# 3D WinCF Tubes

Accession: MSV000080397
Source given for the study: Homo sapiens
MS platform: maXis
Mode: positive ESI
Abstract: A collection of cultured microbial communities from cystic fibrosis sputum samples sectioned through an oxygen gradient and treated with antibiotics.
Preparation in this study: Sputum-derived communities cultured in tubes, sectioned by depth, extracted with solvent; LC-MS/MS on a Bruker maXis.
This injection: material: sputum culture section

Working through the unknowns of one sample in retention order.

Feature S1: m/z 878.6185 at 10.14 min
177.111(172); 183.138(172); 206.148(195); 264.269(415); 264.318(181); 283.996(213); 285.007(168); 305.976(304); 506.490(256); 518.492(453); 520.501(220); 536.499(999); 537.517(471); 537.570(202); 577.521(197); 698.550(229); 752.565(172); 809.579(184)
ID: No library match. No confident formula. Precursor loses C6H12O6 to 698.550.

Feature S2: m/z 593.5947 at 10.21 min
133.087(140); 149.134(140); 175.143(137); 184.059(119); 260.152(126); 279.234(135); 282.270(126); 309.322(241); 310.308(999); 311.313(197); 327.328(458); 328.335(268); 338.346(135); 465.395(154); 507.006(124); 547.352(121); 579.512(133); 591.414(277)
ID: Best ion formula, uncertain: C38H77N2O2+.

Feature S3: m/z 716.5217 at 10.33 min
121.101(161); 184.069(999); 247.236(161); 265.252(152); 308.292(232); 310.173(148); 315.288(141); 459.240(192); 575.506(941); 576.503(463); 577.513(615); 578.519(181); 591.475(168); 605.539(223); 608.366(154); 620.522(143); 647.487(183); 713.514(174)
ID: The ion is C39H75NO8P+.

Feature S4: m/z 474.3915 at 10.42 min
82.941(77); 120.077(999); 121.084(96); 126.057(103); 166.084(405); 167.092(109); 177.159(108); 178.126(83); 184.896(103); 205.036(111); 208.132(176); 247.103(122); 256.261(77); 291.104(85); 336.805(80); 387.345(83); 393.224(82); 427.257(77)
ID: Ion C30H52NO3+, likely [M+H]+ of C30H51NO3; structure open. Likely class: Carboxylic acids and derivatives. (p = 0.71).
Annotated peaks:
  m/z 166.084 C9H12NO2+
  m/z 208.132 C12H18NO2+
  m/z 256.261 C16H34NO+

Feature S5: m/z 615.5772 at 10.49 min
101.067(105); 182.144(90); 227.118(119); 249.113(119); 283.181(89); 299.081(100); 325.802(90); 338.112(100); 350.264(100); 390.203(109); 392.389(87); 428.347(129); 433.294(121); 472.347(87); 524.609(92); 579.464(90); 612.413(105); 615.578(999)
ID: Best ion formula, uncertain: C38H76N2NaO2+. Another ion of the same compound would help confirm this.

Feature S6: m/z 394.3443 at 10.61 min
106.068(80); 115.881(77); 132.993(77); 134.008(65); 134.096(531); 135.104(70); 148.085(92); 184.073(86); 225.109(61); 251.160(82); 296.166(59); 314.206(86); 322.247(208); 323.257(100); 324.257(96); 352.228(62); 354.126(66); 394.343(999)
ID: Best ion formula, uncertain: C28H44N+.

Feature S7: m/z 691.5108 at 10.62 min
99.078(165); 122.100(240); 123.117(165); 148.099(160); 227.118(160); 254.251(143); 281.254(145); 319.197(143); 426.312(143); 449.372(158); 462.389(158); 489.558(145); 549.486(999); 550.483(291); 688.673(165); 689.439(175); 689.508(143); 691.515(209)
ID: Best ion formula, uncertain: C39H72NaO8+. The call may need more than this one scan. Some main peaks are unassigned, so the spectrum may be mixed.

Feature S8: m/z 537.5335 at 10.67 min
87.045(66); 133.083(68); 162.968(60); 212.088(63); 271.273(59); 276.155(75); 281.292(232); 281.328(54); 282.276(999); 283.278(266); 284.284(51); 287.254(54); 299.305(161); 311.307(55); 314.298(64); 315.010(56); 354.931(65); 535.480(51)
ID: Best ion formula, uncertain: C34H69N2O2+. A better scan would help confirm this. (p = 0.73).
Annotated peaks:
  m/z 87.045 C4H7O2+
  m/z 271.273 C16H35N2O+
  m/z 281.292 C18H37N2+
  m/z 282.276 C18H36NO+
  m/z 299.305 C18H39N2O+
  m/z 311.307 C19H39N2O+
Structure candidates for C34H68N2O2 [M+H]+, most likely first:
  N-[2-(hexadecanoylamino)ethyl]hexadecanamide, CCCCCCCCCCCCCCCC(=O)NCCNC(=O)CCCCCCCCCCCCCCC, p=0.24
  2-hexyl-N-[2-(2-hexyldecanoylamino)ethyl]decanamide, CCCCCCCCC(CCCCCC)C(=O)NCCNC(=O)C(CCCCCC)CCCCCCCC, p=0.04
  not listed, p=0.72
